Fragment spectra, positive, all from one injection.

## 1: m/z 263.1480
125.094,8
171.102,13 = C9H15O3+
189.110,45 = C9H17O4+
190.059,14
190.113,12
203.070,11
205.083,25
209.151,9
223.097,9
227.127,94 = C12H19O4+
227.164,32
235.096,14
245.138,100 = C12H21O5+
246.140,6
Interpretation: C12H23O6+; most likely C12H22O6 as [M+H]+. No structure assigned. Class: Hydroxy acids and derivatives. A better scan would help confirm this. Estimated probability 0.92. Observed at 3.0 min.

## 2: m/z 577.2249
147.051,3
147.067,3
167.108,4
197.084,4
225.020,4 = C4H10NaO9+
267.156,11
293.133,4
303.085,6
309.154,6 = C13H25O8+
365.094,3
427.165,3
445.187,13 = C24H29O8+
574.212,3
577.224,100 = precursor
Interpretation: Ion formula probably C27H38NaO12+. A better scan would help confirm this. Estimated probability 0.81. Observed at 3.0 min.

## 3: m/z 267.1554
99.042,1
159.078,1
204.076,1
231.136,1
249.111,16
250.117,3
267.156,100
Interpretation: The ion is C13H24NaO4+. Observed at 2.9 min.

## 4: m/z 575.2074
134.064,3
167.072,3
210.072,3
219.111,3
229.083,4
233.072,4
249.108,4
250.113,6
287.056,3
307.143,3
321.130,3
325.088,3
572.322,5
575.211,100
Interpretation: Ion formula probably C27H36NaO12+. A better scan would help confirm this. Observed at 2.8 min.

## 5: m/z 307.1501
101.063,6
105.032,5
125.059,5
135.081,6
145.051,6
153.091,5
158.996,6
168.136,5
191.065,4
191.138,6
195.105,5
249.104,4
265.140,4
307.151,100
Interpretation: Ion formula probably C15H24NaO5+. A better scan would help confirm this. Observed at 2.9 min.

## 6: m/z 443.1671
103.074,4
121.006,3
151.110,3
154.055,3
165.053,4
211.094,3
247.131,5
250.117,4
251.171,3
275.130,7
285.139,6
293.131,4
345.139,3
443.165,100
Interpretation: Ion formula probably C22H28NaO8+. A better scan would help confirm this. Observed at 2.9 min.

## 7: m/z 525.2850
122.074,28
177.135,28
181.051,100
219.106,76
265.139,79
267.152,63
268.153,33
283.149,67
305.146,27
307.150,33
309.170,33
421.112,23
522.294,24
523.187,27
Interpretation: The ion is C22H46NaO12+. Another ion of the same compound would help confirm this. Some main peaks are unassigned, so the spectrum may be mixed. Observed at 2.8 min.

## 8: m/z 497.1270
167.069,11 = C9H11O3+
181.049,100 = C9H9O4+
182.054,10
199.060,9 = C9H11O5+
267.151,8
303.087,4 = C16H15O6+
325.086,5
343.100,17 = C15H19O9+
344.105,4
495.200,5
Interpretation: C22H25O13+; most likely C22H24O13 as [M+H]+. No structure assigned. Class: Tannins. Estimated probability 0.96. Observed at 2.9 min.
Candidates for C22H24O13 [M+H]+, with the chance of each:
- COc1cc(C(=O)OCC2OC(Oc3ccc(O)c(C(=O)O)c3)C(O)C(O)C2O)cc(OC)c1O (0.24)
- not listed (0.76)

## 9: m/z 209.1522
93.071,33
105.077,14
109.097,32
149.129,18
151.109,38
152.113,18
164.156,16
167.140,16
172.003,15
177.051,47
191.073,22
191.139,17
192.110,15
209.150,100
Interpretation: The ion is C13H21O2+. A better scan would help confirm this. Observed at 3.0 min.

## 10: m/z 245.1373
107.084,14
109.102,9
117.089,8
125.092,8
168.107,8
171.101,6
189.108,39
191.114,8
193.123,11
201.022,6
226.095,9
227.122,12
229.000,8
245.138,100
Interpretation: The ion is C12H21O5+. A better scan would help confirm this. Observed at 2.9 min.

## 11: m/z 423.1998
163.074,22 = C10H11O2+
167.069,100 = C9H11O3+
168.073,13
177.090,5 = C11H13O2+
179.068,5
193.083,30
251.124,7
323.128,6 = C20H19O4+
355.155,25 = C21H23O5+
356.155,6
387.180,29 = C22H27O6+
405.192,41 = C22H29O7+
406.197,6
423.199,7 = precursor
Interpretation: [M+H]+ of C22H30O8; best candidate, uncertain: 5,5'-Dimethoxysecoisolariciresinol, COc1cc(CC(CO)C(CO)Cc2cc(OC)c(O)c(OC)c2)cc(OC)c1O. Class: Dibenzylbutane lignans. Estimated probability 0.57. Observed at 3.0 min.
Candidates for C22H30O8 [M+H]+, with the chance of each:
- 5,5'-Dimethoxysecoisolariciresinol, COc1cc(CC(CO)C(CO)Cc2cc(OC)c(O)c(OC)c2)cc(OC)c1O (0.57)
- not listed (0.43)

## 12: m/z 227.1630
105.073,18
107.086,10 = C8H11+
109.100,32 = C8H13+
124.082,10
127.111,41 = C8H15O+
145.099,9
149.134,12
151.112,10 = C10H15O+
167.143,18 = C11H19O+
183.098,8
191.141,14 = C13H19O+
209.153,100 = C13H21O2+
210.156,9
227.164,76 = precursor
Interpretation: C13H23O3+; most likely C13H22O3 as [M+H]+. No structure assigned. A better scan would help confirm this. Estimated probability 0.90. Observed at 2.9 min.

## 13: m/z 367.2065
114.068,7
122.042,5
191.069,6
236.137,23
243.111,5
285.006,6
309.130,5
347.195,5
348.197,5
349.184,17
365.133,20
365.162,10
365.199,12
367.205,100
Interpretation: Ion formula probably C18H32NaO6+. A better scan would help confirm this. Observed at 2.9 min.

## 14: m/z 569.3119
188.081,4
207.110,3
231.106,3
249.110,30
250.109,3
267.121,26
268.123,5
283.147,4
291.119,3
293.139,3 = C16H21O5+
307.152,8
308.150,4
309.168,8
569.314,100 = precursor
Interpretation: [M+Na]+ of C24H50O13; best candidate, uncertain: dodecaethylene glycol, OCCOCCOCCOCCOCCOCCOCCOCCOCCOCCOCCOCCO. Another ion of the same compound would help confirm this. Estimated probability 0.63. Observed at 2.8 min.

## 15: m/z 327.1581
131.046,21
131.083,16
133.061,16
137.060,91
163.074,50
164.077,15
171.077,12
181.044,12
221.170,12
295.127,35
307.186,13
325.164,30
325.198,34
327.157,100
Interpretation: The ion is C20H23O4+. Observed at 2.9 min.

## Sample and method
Source: Homo sapiens
MS platform: maXis
Preparation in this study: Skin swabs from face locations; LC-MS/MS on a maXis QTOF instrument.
Time: day 1, 0 hours after first use
Material: facial skin swab
Treatment: Colgate facial cleanser
Study: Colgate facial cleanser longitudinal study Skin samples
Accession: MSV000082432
